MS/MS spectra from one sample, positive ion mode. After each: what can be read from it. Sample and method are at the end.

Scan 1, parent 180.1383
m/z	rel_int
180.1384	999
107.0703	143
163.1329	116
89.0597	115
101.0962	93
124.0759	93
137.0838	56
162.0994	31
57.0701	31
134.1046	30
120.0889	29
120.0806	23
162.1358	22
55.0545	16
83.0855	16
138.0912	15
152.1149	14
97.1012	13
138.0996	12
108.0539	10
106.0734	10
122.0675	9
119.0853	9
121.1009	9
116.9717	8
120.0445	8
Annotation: Ion formula probably C11H18NO+. Elutes at 17.5 min.

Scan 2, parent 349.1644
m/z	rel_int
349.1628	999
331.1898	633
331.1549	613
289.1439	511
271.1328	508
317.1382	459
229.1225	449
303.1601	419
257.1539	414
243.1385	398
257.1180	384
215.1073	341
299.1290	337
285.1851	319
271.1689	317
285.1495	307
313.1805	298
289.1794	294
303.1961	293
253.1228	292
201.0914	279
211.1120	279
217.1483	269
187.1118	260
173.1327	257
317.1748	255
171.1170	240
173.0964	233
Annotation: Composition C19H25O6+; not identified further. Confidence 1.00. Elutes at 17.3 min.
Assigned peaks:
171.1170: C13H15+ loss of C6H10O6
173.0964: C12H13O+ loss of C7H12O5
173.1327: C13H17+ loss of C6H8O6
187.1118: C13H15O+ loss of C6H10O5
201.0914: C13H13O2+ loss of C6H12O4
211.1120: C15H15O+ loss of C4H10O5
215.1073: C14H15O2+ loss of C5H10O4
229.1225: C15H17O2+ loss of C4H8O4
243.1385: C16H19O2+ loss of C3H6O4
253.1228: C17H17O2+ loss of C2H8O4
257.1180: C16H17O3+ loss of C3H8O3
257.1539: C17H21O2+ loss of C2H4O4
271.1328: C17H19O3+ loss of C2H6O3
271.1689: C18H23O2+ loss of CH2O4
285.1495: C18H21O3+ loss of CH2O2 + H2O
289.1439: C17H21O4+ loss of C2H4O2
303.1601: C18H23O4+ loss of CH2O2
317.1382: C18H21O5+ loss of CH4O
331.1549: C19H23O5+ loss of H2O
349.1628: C19H25O6+ (precursor)

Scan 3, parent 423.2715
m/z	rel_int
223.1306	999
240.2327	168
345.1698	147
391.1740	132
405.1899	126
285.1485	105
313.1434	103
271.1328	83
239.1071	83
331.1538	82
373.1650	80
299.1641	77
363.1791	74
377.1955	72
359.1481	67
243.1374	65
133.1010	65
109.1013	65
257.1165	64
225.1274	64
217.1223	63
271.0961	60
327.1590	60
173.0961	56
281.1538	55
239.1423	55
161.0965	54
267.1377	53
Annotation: Ion formula probably C22H40NaO6+. This ion alone may not settle the call. Confidence 0.69. Elutes at 17.3 min.
Assigned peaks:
109.1013: C8H13+
133.1010: C10H13+
161.0965: C11H13O+
173.0961: C12H13O+
217.1223: C14H17O2+
223.1306: C11H20NaO3+
225.1274: C16H17O+ loss of C6H23NaO5

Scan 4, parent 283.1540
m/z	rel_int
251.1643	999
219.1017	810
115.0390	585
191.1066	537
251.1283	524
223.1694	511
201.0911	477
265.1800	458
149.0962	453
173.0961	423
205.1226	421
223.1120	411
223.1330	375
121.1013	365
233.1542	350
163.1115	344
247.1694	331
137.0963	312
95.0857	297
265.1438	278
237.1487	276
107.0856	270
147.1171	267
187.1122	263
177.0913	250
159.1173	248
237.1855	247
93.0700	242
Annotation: Composition C15H23O5+; not identified further. Confidence 1.00. Elutes at 17.9 min.
Assigned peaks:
93.0700: C7H9+ loss of C8H14O5
95.0857: C7H11+ loss of C8H12O5
107.0856: C8H11+ loss of C7H12O5
115.0390: C5H7O3+ loss of C10H16O2
121.1013: C9H13+ loss of C6H10O5
137.0963: C9H13O+ loss of C6H10O4
147.1171: C11H15+ loss of C4H8O5
149.0962: C10H13O+ loss of C5H10O4
159.1173: C12H15+ loss of C3H8O5
163.1115: C11H15O+ loss of C4H8O4
173.0961: C12H13O+ loss of C3H10O4
177.0913: C11H13O2+ loss of C4H10O3
187.1122: C13H15O+ loss of C2H8O4
191.1066: C12H15O2+ loss of C3H8O3
201.0911: C13H13O2+ loss of C2H10O3
205.1226: C13H17O2+ loss of C2H6O3
219.1017: C13H15O3+ loss of C2H8O2
223.1330: C13H19O3+ loss of C2H4O2
237.1487: C14H21O3+ loss of CH2O2
251.1283: C14H19O4+ loss of CH4O
265.1438: C15H21O4+ loss of H2O

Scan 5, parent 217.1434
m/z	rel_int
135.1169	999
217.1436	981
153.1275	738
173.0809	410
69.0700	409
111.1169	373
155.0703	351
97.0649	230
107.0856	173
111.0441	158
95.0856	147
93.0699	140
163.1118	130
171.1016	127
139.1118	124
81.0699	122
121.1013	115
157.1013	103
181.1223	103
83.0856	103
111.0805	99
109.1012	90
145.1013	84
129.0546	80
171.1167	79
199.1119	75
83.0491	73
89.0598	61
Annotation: Likely Undecanedioic acid, O=C(O)CCCCCCCCCC(=O)O or a close isomer (C11H20O4, [M+H]+). Confidence 0.77. Elutes at 17.7 min.
Possible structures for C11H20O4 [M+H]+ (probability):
19% Undecanedioic acid, O=C(O)CCCCCCCCCC(=O)O
81% other
Assigned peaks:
69.0700: C5H9+ loss of C6H12O4
81.0699: C6H9+ loss of C5H12O4
83.0491: C5H7O+ loss of C6H14O3
83.0856: C6H11+ loss of C5H10O4
89.0598: C4H9O2+ loss of C7H12O2
93.0699: C7H9+ loss of C4H12O4
95.0856: C7H11+ loss of C4H10O4
97.0649: C6H9O+ loss of C5H12O3
107.0856: C8H11+ loss of C3H10O4
109.1012: C8H13+ loss of C3H8O4
111.0441: C6H7O2+ loss of C5H14O2
111.0805: C7H11O+ loss of C4H10O3
111.1169: C8H15+ loss of C3H6O4
121.1013: C9H13+ loss of C2H8O4
129.0546: C6H9O3+ loss of C5H12O
135.1169: C10H15+ loss of CH6O4
139.1118: C9H15O+ loss of C2H6O3
145.1013: C11H13+ loss of H8O4
153.1275: C10H17O+ loss of CH2O2 + H2O
155.0703: C8H11O3+ loss of C3H10O
163.1118: C11H15O+ loss of 3 H2O
171.1016: C9H15O3+ loss of C2H6O
173.0809: C8H13O4+ loss of C3H8
181.1223: C11H17O2+ loss of 2 H2O
217.1436: C11H21O4+ (precursor)

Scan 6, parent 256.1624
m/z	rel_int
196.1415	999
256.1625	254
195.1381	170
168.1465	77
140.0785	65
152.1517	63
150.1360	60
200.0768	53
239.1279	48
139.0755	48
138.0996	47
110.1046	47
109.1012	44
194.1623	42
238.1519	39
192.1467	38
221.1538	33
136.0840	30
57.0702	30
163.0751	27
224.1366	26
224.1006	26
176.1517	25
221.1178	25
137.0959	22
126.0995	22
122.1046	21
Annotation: Composition C14H23O4+; not identified further. The selected precursor is its M+1 isotope peak. Elutes at 17.2 min.

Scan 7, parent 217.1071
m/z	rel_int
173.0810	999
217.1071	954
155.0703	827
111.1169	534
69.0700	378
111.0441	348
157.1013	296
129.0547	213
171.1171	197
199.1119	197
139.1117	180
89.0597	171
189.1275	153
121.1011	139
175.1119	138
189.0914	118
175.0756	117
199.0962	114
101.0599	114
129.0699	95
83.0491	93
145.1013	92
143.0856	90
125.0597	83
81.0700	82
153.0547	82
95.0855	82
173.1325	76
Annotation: C10H17O5+; most likely C10H16O5 as [M+H]+. No structure assigned. A better scan would help confirm this. Confidence 0.82. Elutes at 17.6 min.
Possible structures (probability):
26% Lactone G (AA-DEG), O=C1CCCCC(=O)OCCOCCO1 as [M+H]+
8% bis(2-hydroxyethyl) hexanedioate, O=C(CCCCC(=O)OCCO)OCCO as [M+H-H2O]+
3% 6-[2-(2-hydroxyethoxy)ethoxy]-6-oxohexanoic acid, O=C(O)CCCCC(=O)OCCOCCO as [M+H-H2O]+
63% other
Assigned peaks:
69.0700: C5H9+ loss of C5H8O5
81.0700: C6H9+ loss of C4H8O5
83.0491: C5H7O+ loss of C5H10O4
89.0597: C4H9O2+ loss of C6H8O3
95.0855: C7H11+ loss of C3H6O5
101.0599: C5H9O2+ loss of C5H8O3
111.0441: C6H7O2+ loss of C4H10O3
111.1169: C8H15+ loss of C2H2O5
121.1011: C9H13+ loss of CH4O5
125.0597: C7H9O2+ loss of C3H8O3
129.0547: C6H9O3+ loss of C4H8O2
139.1117: C9H15O+ loss of CH2O4
153.0547: C8H9O3+ loss of C2H8O2
155.0703: C8H11O3+ loss of C2H6O2
173.0810: C8H13O4+ loss of C2H4O
199.0962: C10H15O4+ loss of H2O
217.1071: C10H17O5+ (precursor)

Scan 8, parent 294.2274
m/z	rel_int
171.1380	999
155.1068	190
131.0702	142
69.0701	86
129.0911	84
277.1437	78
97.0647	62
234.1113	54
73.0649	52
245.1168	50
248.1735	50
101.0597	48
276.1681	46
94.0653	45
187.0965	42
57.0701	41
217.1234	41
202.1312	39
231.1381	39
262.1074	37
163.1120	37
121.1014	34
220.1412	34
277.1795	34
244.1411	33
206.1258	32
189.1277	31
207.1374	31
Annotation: Ion formula probably C14H32NO5+. This ion alone may not settle the call. Some main peaks are unassigned, so the spectrum may be mixed. Elutes at 17.5 min.

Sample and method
Source given for the study: environmental samples
Extract: PPL solid-phase extraction
Method: laboratory 24
Material: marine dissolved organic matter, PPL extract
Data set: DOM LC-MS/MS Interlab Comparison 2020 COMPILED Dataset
